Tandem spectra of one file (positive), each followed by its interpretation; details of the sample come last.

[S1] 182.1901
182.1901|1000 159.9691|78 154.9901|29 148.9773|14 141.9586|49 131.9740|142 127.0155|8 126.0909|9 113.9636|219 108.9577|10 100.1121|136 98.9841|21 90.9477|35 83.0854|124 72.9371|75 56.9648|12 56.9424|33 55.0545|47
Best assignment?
Best ion formula, uncertain: C12H24N+. tR 170 s.

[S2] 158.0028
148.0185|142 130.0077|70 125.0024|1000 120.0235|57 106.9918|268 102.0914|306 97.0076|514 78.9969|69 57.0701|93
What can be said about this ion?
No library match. No formula scored well. tR 198 s.

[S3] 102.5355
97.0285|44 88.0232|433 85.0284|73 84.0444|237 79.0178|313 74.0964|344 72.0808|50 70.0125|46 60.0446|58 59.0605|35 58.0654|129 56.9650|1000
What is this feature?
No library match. No formula scored well. tR 207 s.

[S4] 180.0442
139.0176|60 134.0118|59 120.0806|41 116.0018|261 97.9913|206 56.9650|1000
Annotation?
Probably not a sample metabolite as such: calcium adduct ion, CaC6H10N3O+. Confidence 0.77. tR 176 s.

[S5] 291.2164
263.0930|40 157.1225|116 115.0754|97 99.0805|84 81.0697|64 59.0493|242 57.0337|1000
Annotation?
[M+H]+ of C15H30O5; a weak lead is C=CCOCC(C)OCC(C)OCC(C)OCC(C)O or something close to it. Confidence 0.51. tR 188 s.
Peaks:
- m/z 57.0337 C3H5O+
- m/z 59.0493 C3H7O+
- m/z 81.0697 C6H9+
- m/z 99.0805 C6H11O+
- m/z 115.0754 C6H11O2+
- m/z 157.1225 C9H17O2+
Candidates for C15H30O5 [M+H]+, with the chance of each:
- C=CCOCC(C)OCC(C)OCC(C)OCC(C)O: 0.40
- 2-[2-[2-(2-prop-2-enoxypropoxy)propoxy]propoxy]propan-1-ol, C=CCOC(C)COC(C)COC(C)COC(C)CO: 0.18
- none of these: 0.42

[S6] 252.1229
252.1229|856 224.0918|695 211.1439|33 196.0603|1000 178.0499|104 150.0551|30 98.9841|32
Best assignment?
Likely CCOC(=O)c1cc(C(=O)OCC)c(C)nc1C (C13H17NO4, [M+H]+). Class: Pyridines and derivatives. Confidence 0.73. tR 208 s.
Peaks:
- m/z 178.0499 C9H8NO3+ (C4H10O lost)
- m/z 196.0603 C9H10NO4+ (C4H8 lost)
- m/z 224.0918 C11H14NO4+ (C2H4 lost)
- m/z 252.1229 precursor
Candidates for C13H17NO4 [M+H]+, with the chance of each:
- CCOC(=O)c1cc(C(=O)OCC)c(C)nc1C: 0.73
- diethyl 2-ethylpyridine-3,5-dicarboxylate, CCOC(=O)c1cnc(CC)c(C(=O)OCC)c1: 0.08
- none of these: 0.19

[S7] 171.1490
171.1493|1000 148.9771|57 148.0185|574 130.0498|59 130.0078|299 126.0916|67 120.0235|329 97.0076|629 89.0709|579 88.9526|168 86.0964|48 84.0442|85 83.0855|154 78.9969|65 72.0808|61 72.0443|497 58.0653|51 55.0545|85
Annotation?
C9H19N2O+; most likely C9H18N2O as [M+H]+. No structure assigned. tR 211 s.

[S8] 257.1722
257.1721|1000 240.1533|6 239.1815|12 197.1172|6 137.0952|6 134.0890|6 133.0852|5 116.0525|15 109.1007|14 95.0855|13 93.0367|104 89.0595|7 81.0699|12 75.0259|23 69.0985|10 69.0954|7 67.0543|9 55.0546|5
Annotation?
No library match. No formula scored well. By mass alone: 89.0595 C4H9O2+. tR 179 s.

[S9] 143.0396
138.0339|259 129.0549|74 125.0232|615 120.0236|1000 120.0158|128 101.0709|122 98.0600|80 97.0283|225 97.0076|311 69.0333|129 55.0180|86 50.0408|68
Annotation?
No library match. No formula scored well. By mass alone: 98.0600 C5H8NO+, 69.0333 C4H5O+. tR 180 s.

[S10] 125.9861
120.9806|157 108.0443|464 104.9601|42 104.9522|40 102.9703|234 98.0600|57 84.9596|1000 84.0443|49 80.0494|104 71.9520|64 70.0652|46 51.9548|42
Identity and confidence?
Probably not a sample metabolite as such: calcium adduct ion, CaC3H4NO2+. Confidence 0.65. tR 193 s.

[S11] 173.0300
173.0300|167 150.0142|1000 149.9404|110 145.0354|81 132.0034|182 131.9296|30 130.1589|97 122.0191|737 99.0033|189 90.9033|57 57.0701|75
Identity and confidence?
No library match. No formula scored well. tR 191 s.

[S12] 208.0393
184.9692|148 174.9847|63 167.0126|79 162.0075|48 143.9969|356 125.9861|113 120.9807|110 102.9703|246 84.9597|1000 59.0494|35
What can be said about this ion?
Probably not a sample metabolite as such: calcium adduct ion, CaC7H10N3O2+. Confidence 0.66. tR 190 s.

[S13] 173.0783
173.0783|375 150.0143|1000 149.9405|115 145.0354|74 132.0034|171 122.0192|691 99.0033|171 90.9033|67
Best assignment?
Best ion formula, uncertain: C6H14NaO4+. This spectrum alone may not be enough to confirm it. Much of the strong signal is not assigned to this ion. tR 203 s.

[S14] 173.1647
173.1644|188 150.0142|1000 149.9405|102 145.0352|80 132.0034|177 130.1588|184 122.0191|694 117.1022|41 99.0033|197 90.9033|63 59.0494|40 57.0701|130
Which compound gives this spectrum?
C9H21N2O+; most likely C9H20N2O as [M+H]+. No structure assigned. Much of the strong signal is not assigned to this ion. tR 190 s.

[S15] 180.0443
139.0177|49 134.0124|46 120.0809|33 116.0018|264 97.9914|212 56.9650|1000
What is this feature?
Probably not a sample metabolite as such: calcium adduct ion, CaC6H10N3O+. Confidence 0.77. tR 201 s.

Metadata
MS platform: Q Exactive Plus
Run type: blank
Method: Q Exactive Plus, positive ESI
Study: 18 Bacterial Strains 03092020
Tags: marine, bacteria
